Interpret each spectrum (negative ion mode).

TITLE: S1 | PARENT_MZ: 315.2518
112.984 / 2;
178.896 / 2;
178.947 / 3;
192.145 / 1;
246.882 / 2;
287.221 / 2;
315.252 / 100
Ion formula probably C18H35O4-. This scan alone may not settle the call. tR 1297 s. Collision energy 25.

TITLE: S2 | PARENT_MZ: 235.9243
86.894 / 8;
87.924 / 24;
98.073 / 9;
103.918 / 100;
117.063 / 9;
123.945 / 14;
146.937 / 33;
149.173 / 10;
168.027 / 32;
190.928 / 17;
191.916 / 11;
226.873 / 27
Likely inorganic or metal-containing ion. tR 1298 s. Collision energy 25.

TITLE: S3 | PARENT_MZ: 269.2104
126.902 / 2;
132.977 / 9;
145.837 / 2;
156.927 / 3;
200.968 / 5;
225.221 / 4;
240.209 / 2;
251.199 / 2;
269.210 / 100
Ion formula probably C16H29O3-. This scan alone may not settle the call. tR 1298 s. Collision energy 25.

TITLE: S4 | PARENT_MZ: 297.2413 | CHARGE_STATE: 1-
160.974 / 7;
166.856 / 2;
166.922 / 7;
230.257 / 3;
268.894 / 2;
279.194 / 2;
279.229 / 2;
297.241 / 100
Composition C18H33O3-; not identified further. This scan alone may not settle the call. tR 1298 s. Collision energy 25.

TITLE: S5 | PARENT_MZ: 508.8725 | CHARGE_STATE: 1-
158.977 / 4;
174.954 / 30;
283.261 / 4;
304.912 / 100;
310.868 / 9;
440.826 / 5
Likely inorganic or metal-containing ion. tR 1297 s. Collision energy 25.

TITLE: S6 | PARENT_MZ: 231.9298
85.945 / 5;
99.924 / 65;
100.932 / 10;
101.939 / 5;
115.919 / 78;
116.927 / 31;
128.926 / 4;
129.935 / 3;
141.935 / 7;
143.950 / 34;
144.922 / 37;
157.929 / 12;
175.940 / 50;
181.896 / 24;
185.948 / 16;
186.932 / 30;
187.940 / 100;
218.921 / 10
Likely inorganic or metal-containing ion. tR 1296 s. Collision energy 25.

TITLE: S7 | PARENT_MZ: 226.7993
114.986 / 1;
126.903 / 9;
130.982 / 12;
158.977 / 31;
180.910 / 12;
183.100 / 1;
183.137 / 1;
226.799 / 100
Likely inorganic or metal-containing ion. tR 1297 s. Collision energy 25.

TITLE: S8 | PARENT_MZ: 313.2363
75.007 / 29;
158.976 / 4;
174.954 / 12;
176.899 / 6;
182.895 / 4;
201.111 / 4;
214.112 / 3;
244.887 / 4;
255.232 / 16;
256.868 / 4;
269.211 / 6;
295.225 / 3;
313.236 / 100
Ion C18H33O4-, likely [M-H]- of C18H34O4; structure open. tR 1296 s. Collision energy 25.

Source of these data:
MS platform: Thermo Q Exactive Plus Orbitrap
Study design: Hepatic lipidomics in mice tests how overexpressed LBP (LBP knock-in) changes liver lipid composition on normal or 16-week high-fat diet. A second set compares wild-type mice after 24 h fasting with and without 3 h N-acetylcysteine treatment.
Method: negative mode, reversed phase C18
Run type: pooled QC
Run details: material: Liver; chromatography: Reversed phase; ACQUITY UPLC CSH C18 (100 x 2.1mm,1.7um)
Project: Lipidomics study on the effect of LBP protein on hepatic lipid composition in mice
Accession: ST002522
